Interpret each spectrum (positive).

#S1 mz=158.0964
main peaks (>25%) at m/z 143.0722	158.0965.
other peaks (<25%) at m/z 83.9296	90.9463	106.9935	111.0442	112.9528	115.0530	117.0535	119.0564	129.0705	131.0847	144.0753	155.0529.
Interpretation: Ion formula C11H12N+; adduct and structure open. This scan alone may not settle the call. Eluted at 98 s.

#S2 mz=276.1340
main peaks (>25%) at m/z 86.0959 [C5H12N+ (loss of C9H6N2O3)]	118.0601 [C3H8N3O2+ (loss of C11H10O)]	129.1013 [C6H13N2O+ (loss of C8H5NO2)]	144.0819	146.0598 [C9H8NO+ (loss of C5H10N2O2)]	188.0692 [C11H10NO2+ (loss of C3H8N2O)]	205.0958 [C11H13N2O2+ (loss of C3H5NO)].
other peaks (<25%) at m/z 99.0563	107.0539	110.0682	112.0870 [C5H10N3+ (loss of C9H8O3)]	113.0716 [C5H9N2O+ (loss of C9H9NO2)]	115.0627	132.0804 [C9H10N+ (loss of C5H8N2O3)]	142.0645 [C10H8N+ (loss of C4H10N2O3)]	145.0863	159.0901 [C10H11N2+ (loss of C4H7NO3)]	169.1294	170.0575	187.1156	256.1519	276.1371.
Interpretation: Tentatively Alanyl-tryptophan, CC(N)C(=O)NC(Cc1c[nH]c2ccccc12)C(=O)O or a related isomer (C14H17N3O3, [M+H]+). Eluted at 85 s.
Structure candidates for C14H17N3O3 [M+H]+, most likely first: Alanyl-tryptophan, CC(N)C(=O)NC(Cc1c[nH]c2ccccc12)C(=O)O, p=65% | tryptophylalanine, CC(NC(=O)C(N)Cc1c[nH]c2ccccc12)C(=O)O, p=4% | CC(N)C(=O)NC(Cc1cc2ccccc2[nH]1)C(=O)O, p=3% | something else, p=28%

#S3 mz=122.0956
main peaks (>25%) at m/z 105.0687 [C8H9+ (loss of NH3)].
other peaks (<25%) at m/z 79.0163	79.0524	95.0511	103.0510	122.0956 [precursor].
Interpretation: Ion formula C8H12N+; adduct and structure open. Likely class: Benzene and substituted derivatives. This scan alone may not settle the call. Eluted at 97 s.

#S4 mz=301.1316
main peaks (>25%) at m/z 86.0947	130.0643 [C9H8N+ (loss of C6H9N3O3)]	261.1225 [C14H17N2O3+ (loss of CN2)]	284.1035 [C15H14N3O3+ (loss of NH3)].
other peaks (<25%) at m/z 75.0879	84.0802 [C5H10N+]	116.0428	120.0809	128.0663	136.0761 [C8H10NO+ (loss of C7H7N3O2)]	137.0342 [C6H5N2O2+ (loss of C9H12N2O)]	141.1032	170.0584 [C11H8NO+ (loss of C4H9N3O2)]	187.1028	189.1240 [C11H15N3+•]	199.1828	218.0813 [C12H12NO3+ (loss of C3H5N3)]	222.1266	239.0779	241.0243	249.1171	262.1246.
Interpretation: Tentative composition C15H17N4O3+. This scan alone may not settle the call. Eluted at 90 s.

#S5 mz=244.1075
main peaks (>25%) at m/z 130.0643 [C9H8N+ (loss of C4H6N2O2)].
other peaks (<25%) at m/z 84.0816 [C5H10N+ (loss of C8H4N2O2)]	86.0966	93.0451 [C5H5N2+ (loss of C8H9NO2)]	98.0612	112.0938	113.1063	115.0413	120.0788	129.1050	131.0674	133.0253	136.0765	152.1907	157.0916	170.0643	174.0958	179.1217	197.9181	227.8836	228.1635	232.0764.
Interpretation: Likely formula C13H13N3O2 ([M+H]+, ion C13H14N3O2+). Eluted at 100 s.

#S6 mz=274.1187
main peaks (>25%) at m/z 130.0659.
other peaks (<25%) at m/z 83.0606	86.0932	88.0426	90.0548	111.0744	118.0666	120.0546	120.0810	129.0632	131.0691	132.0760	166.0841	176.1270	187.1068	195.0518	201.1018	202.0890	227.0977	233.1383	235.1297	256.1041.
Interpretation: Likely formula C14H15N3O3 ([M+H]+, ion C14H16N3O3+). Eluted at 94 s.

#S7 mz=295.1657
main peaks (>25%) at m/z 136.0746 [C8H10NO+ (loss of C7H13NO3)].
other peaks (<25%) at m/z 86.0970 [C5H12N+]	91.0543 [C7H7+]	107.0484	110.0719	113.0341	119.0490 [C8H7O+ (loss of C7H16N2O3)]	120.0811	137.0803	143.1172	147.0502	219.1137	247.1083 [C13H15N2O3+ (loss of C2H8O)]	249.1599	250.1471.
Interpretation: [M+H]+ of C15H22N2O4; probably H-Tyr-Leu-OH, CC(C)CC(NC(=O)C(N)Cc1ccc(O)cc1)C(=O)O or a near isomer. Eluted at 98 s.
Structure candidates for C15H22N2O4 [M+H]+, most likely first: H-Tyr-Leu-OH, CC(C)CC(NC(=O)C(N)Cc1ccc(O)cc1)C(=O)O, p=38% | H-Tyr-Ile-OH, CCC(C)C(NC(=O)C(N)Cc1ccc(O)cc1)C(=O)O, p=9% | something else, p=53%

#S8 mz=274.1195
main peaks (>25%) at m/z 130.0649 [C9H8N+ (loss of C5H8N2O3)].
other peaks (<25%) at m/z 86.0958	87.0441 [C4H7O2+ (loss of C10H9N3O)]	110.0741	116.0540	116.0751	117.0552 [C5H9O3+ (loss of C9H7N3)]	120.0763	131.0682	142.0634 [C10H8N+ (loss of C4H8N2O3)]	157.0741	177.0775	179.1078	202.0652	211.0934	231.1105 [C13H15N2O2+ (loss of HNCO)]	232.1078	233.1427	244.1641	246.1520	257.1671	259.1080.
Interpretation: Likely formula C14H15N3O3 ([M+H]+, ion C14H16N3O3+). This scan alone may not settle the call. Eluted at 94 s.

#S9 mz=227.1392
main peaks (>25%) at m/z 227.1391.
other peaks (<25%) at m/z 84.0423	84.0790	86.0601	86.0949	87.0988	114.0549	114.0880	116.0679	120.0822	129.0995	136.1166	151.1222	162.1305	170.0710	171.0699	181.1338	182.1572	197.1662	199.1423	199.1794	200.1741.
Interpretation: Likely formula C11H18N2O3 ([M+H]+, ion C11H19N2O3+). Eluted at 95 s.

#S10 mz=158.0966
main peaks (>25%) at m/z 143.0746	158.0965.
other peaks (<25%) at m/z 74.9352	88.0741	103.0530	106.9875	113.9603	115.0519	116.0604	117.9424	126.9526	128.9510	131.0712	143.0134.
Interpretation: Tentative composition C11H12N+. May be an in-source fragment. Eluted at 101 s.

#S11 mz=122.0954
main peaks (>25%) at m/z 105.0697 [C8H9+ (loss of NH3)]	106.0701.
other peaks (<25%) at m/z 113.9593	120.0311	122.0957 [precursor].
Interpretation: Tentative composition C8H12N+. This scan alone may not settle the call. Eluted at 101 s.

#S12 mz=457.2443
main peaks (>25%) at m/z 197.1284 [C10H17N2O2+]	261.1230 [C14H17N2O3+ (loss of C10H16N2O2)].
other peaks (<25%) at m/z 84.0797 [C5H10N+]	86.0952 [C5H12N+]	107.0486 [C7H7O+]	124.1111	129.1002	136.0752 [C8H10NO+]	154.0737	155.0819 [C7H11N2O2+]	169.1334 [C9H17N2O+]	183.1486	197.1646	198.1317	203.1045	229.1539	233.1344	262.1251	313.2620	341.2554 [C22H33N2O+ (loss of C2N2O4)]	360.6794.
Interpretation: Tentatively Mabetailiamide, CC(C)C1NC(=O)C2CCCN2C(=O)C(Cc2ccc(O)cc2)NC(=O)C2CCCN2C1=O or a related isomer (C24H32N4O5, [M+H]+). Likely class: Carboxylic acids and derivatives. Eluted at 93 s.
Structure candidates for C24H32N4O5 [M+H]+, most likely first: Mabetailiamide, CC(C)C1NC(=O)C2CCCN2C(=O)C(Cc2ccc(O)cc2)NC(=O)C2CCCN2C1=O, p=53% | something else, p=47%

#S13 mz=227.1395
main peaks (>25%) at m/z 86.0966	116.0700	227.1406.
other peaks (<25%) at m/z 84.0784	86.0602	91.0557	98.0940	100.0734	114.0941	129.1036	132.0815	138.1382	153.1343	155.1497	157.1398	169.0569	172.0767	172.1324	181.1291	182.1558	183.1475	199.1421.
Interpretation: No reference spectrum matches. No formula scored well. By mass alone: 116.0700 C5H10NO2+, 86.0966 C5H12N+, 86.0602 C4H8NO+. Eluted at 94 s.

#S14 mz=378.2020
main peaks (>25%) at m/z 116.0701 [C5H10NO2+]	136.0751 [C8H10NO+]	173.0929 [C10H11N3+•]	235.1443 [C13H19N2O2+ (loss of C6H9NO3)]	263.1388 [C14H19N2O3+ (loss of C5H9NO2)].
other peaks (<25%) at m/z 86.0998	117.0733	119.0402	120.0780	137.0741	155.0814 [C7H11N2O2+]	169.1313	174.0945	197.1261	215.1371 [C10H19N2O3+ (loss of C9H9NO2)]	230.1151 [C14H16NO2+ (loss of C5H12N2O3)]	236.1443 [C17H18N+ (loss of C2H10N2O5)]	261.1181	264.1418	279.1362	313.1102	378.2008 [precursor].
Interpretation: Tentatively Tyr-Val-Pro, CC(C)C(NC(=O)C(N)Cc1ccc(O)cc1)C(=O)N1CCCC1C(=O)O or a related isomer (C19H27N3O5, [M+H]+). Likely class: Carboxylic acids and derivatives. Eluted at 84 s.
Structure candidates for C19H27N3O5 [M+H]+, most likely first: Tyr-Val-Pro, CC(C)C(NC(=O)C(N)Cc1ccc(O)cc1)C(=O)N1CCCC1C(=O)O, p=67% | Val-Tyr-Pro, CC(C)C(N)C(=O)NC(Cc1ccc(O)cc1)C(=O)N1CCCC1C(=O)O, p=12% | something else, p=21%

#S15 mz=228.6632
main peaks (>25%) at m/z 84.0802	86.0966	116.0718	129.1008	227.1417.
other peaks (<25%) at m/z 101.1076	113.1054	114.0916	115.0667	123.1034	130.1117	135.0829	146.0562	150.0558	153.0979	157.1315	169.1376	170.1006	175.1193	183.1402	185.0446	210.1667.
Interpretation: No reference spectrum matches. No formula scored well. Eluted at 93 s.

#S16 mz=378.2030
main peaks (>25%) at m/z 116.0706 [C5H10NO2+]	136.0745 [C8H10NO+]	235.1440 [C13H19N2O2+ (loss of C6H9NO3)]	263.1413 [C17H17N3+•].
other peaks (<25%) at m/z 110.0677	119.0481 [C8H7O+]	120.0781	129.1066	130.0658 [C9H8N+]	155.0804 [C7H11N2O2+]	211.1428 [C11H19N2O2+ (loss of C8H9NO3)]	215.1380 [C10H19N2O3+ (loss of C9H9NO2)]	223.1095 [C16H15O+ (loss of C3H13N3O4)]	227.0554	235.1030	236.1392 [C12H18N3O2+ (loss of C7H10O3)]	262.1339 [C17H16N3+ (loss of C2H12O5)]	276.1477 [C18H18N3+ (loss of CH10O5)]	324.1478	332.8254	337.1126	369.7529.
Interpretation: [M+H]+ of C19H27N3O5; probably Tyr-Val-Pro, CC(C)C(NC(=O)C(N)Cc1ccc(O)cc1)C(=O)N1CCCC1C(=O)O or a near isomer. Eluted at 99 s.
Structure candidates for C19H27N3O5 [M+H]+, most likely first: Tyr-Val-Pro, CC(C)C(NC(=O)C(N)Cc1ccc(O)cc1)C(=O)N1CCCC1C(=O)O, p=73% | something else, p=27%

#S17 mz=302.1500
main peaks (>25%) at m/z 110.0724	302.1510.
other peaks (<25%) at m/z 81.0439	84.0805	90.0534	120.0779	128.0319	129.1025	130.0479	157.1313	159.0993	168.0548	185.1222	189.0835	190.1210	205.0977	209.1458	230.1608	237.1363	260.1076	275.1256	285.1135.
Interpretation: Tentative composition C16H20N3O3+. This scan alone may not settle the call. Eluted at 103 s.

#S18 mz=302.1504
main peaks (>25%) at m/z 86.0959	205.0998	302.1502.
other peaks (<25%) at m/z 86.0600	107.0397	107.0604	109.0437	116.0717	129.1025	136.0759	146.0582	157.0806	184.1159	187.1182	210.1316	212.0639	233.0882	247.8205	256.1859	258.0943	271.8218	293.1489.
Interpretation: Tentative composition C16H20N3O3+. This scan alone may not settle the call. Eluted at 102 s.

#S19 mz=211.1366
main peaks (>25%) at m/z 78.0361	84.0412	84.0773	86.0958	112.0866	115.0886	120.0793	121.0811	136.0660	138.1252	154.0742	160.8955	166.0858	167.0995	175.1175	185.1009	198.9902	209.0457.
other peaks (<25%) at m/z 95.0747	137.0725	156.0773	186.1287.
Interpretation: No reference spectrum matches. No formula scored well. Eluted at 103 s.

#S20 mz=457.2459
main peaks (>25%) at m/z 197.1284 [C10H17N2O2+]	261.1232 [C14H17N2O3+ (loss of C10H16N2O2)].
other peaks (<25%) at m/z 84.0796 [C5H10N+]	86.0958	107.0468	124.1131	129.1027 [C6H13N2O+]	136.0742 [C8H10NO+]	137.0786	153.0646	154.0715 [C4H12NO5+]	155.0813 [C7H11N2O2+]	156.0833	169.1349	197.1624	198.1243	217.1168	229.1529	233.1262	262.1281	341.2533	360.6837.
Interpretation: Tentatively Mabetailiamide, CC(C)C1NC(=O)C2CCCN2C(=O)C(Cc2ccc(O)cc2)NC(=O)C2CCCN2C1=O or a related isomer (C24H32N4O5, [M+H]+). Likely class: Carboxylic acids and derivatives. Eluted at 90 s.
Structure candidates for C24H32N4O5 [M+H]+, most likely first: Mabetailiamide, CC(C)C1NC(=O)C2CCCN2C(=O)C(Cc2ccc(O)cc2)NC(=O)C2CCCN2C1=O, p=57% | something else, p=43%

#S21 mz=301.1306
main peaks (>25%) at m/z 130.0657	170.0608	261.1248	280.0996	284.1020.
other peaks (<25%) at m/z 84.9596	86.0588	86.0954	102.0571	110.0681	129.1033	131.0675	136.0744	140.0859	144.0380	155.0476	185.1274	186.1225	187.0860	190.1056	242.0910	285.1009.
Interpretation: Tentative composition C15H17N4O3+. This scan alone may not settle the call. Eluted at 94 s.

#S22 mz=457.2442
main peaks (>25%) at m/z 197.1275 [C10H17N2O2+]	261.1232 [C14H17N2O3+ (loss of C10H16N2O2)].
other peaks (<25%) at m/z 84.0791	107.0469	113.0715	116.0711	128.0867	129.1023 [C6H13N2O+]	136.0750 [C8H10NO+]	137.0780	154.0727	155.0801 [C7H11N2O2+]	169.1388	183.1463	188.1063	197.1639	198.1319	229.1568	233.1297	262.1263	341.2546	360.6854.
Interpretation: Tentatively Mabetailiamide, CC(C)C1NC(=O)C2CCCN2C(=O)C(Cc2ccc(O)cc2)NC(=O)C2CCCN2C1=O or a related isomer (C24H32N4O5, [M+H]+). Eluted at 92 s.
Structure candidates for C24H32N4O5 [M+H]+, most likely first: Mabetailiamide, CC(C)C1NC(=O)C2CCCN2C(=O)C(Cc2ccc(O)cc2)NC(=O)C2CCCN2C1=O, p=57% | something else, p=43%

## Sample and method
Study organism: Homo sapiens
Acquired on: maXis
Strain: Lachnospiraceae sp. 5 1 57FAA
Setting: anaerobic
Medium: brain heart infusion broth
Method: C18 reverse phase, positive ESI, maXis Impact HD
Extract: SPE, 100% methanol elution
Material: culture supernatant
Dataset: HMP cultures full set
